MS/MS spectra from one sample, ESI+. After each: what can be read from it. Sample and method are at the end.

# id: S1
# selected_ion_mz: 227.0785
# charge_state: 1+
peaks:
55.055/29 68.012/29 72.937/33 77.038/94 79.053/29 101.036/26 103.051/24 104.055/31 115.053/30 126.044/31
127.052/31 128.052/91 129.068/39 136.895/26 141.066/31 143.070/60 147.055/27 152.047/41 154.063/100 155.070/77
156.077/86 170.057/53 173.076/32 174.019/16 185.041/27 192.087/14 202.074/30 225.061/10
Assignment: Ion formula probably C13H11N2O2+. A better scan would help confirm this. Much of the strong signal is not assigned to this ion. tR 23.7 min.

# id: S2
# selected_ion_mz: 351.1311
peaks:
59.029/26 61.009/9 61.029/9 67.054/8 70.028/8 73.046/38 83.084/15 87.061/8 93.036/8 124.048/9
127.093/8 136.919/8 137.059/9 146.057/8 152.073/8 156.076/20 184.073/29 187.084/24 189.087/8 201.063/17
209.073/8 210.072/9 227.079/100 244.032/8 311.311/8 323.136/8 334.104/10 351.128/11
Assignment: Likely Moschamindole, COc1cc(C2Oc3ccc4[nH]cc5c4c3C2C(=O)NCC5)ccc1O (C20H18N2O4, [M+H]+). Confidence 0.71. tR 23.8 min.
Peak formulas, by exact mass: 351.128 = C20H19N2O4+ precursor | 334.104 = C20H16NO4+ (NH3 lost) | 323.136 = C19H19N2O3+ (CO lost) | 227.079 = C13H11N2O2+ (*C1Oc2ccc3[nH]cc4c3c2C1C(=O)NCC4) | 187.084 = C11H11N2O+ | 184.073 = C12H10NO+ | 137.059 = C8H9O2+ | 83.084 = C6H11+ | 70.028 = C3H4NO+ | 67.054 = C5H7+
Chance of each structure for C20H18N2O4 [M+H]+: Moschamindole, COc1cc(C2Oc3ccc4[nH]cc5c4c3C2C(=O)NCC5)ccc1O: 0.71 | something else: 0.29

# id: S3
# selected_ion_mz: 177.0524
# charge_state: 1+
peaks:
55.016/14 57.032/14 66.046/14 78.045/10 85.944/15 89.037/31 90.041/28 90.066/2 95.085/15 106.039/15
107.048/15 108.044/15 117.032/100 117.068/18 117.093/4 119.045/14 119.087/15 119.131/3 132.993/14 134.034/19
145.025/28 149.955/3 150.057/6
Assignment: Ion C10H9O3+, likely [M+H]+ of C10H8O3; structure open. Much of the strong signal is not assigned to this ion. tR 23.7 min.

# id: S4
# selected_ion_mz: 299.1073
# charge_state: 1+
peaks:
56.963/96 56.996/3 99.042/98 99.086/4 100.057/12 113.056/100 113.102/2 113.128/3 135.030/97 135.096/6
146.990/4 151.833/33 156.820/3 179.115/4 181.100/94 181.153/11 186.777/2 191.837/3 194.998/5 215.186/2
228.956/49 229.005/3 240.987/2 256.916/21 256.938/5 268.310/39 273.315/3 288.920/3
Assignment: The ion is C12H20NaO7+. A better scan would help confirm this. Much of the strong signal is not assigned to this ion. tR 24.2 min.

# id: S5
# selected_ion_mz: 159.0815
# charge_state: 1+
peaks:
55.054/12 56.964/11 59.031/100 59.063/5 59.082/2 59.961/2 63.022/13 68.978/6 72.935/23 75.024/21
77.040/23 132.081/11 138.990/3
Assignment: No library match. No formula scored well. Small ions: 63.022 C5H3+, 55.054 C4H7+. tR 23.5 min.

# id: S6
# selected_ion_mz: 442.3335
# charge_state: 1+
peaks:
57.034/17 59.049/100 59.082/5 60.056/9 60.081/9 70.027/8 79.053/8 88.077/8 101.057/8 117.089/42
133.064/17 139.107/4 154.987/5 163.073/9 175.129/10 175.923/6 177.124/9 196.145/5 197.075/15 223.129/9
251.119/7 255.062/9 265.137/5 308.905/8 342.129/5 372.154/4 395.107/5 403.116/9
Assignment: Likely PPG (7), CC(O)COC(C)COC(C)COC(C)COC(C)COC(C)COC(C)CO (C21H44O8, [M+NH4]+). Confidence 0.83. tR 24.4 min.
Peak formulas, by exact mass: 133.064 = C9H9O+ | 117.089 = C6H13O2+ | 79.053 = C6H7+ | 59.049 = C3H7O+ | 57.034 = C3H5O+
Chance of each structure for C21H44O8 [M+NH4]+: PPG (7), CC(O)COC(C)COC(C)COC(C)COC(C)COC(C)COC(C)CO: 0.83 | something else: 0.17

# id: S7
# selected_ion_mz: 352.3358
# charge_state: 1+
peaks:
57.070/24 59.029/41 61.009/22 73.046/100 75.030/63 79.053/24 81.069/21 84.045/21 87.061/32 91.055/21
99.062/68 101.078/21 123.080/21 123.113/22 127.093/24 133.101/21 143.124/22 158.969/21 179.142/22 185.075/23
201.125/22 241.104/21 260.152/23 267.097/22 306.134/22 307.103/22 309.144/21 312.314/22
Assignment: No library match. No formula scored well. Small ions: 123.080 C8H11O+, 84.045 C4H6NO+, 81.069 C6H9+, 57.070 C4H9+. tR 23.9 min.

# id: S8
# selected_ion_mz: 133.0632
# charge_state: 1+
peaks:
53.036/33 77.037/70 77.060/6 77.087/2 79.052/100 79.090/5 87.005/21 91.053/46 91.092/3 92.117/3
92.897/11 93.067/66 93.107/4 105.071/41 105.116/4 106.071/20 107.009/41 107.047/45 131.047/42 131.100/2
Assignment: The ion is C9H9O+. A better scan would help confirm this. Much of the strong signal is not assigned to this ion. tR 24.9 min.

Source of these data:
Species: Brachypodium distachyon
Mass spectrometer: 6520 Quadrupole Time-of-Flight LC/MS
Strain: Bd21 and SBW25
Material: plant growth solution
Data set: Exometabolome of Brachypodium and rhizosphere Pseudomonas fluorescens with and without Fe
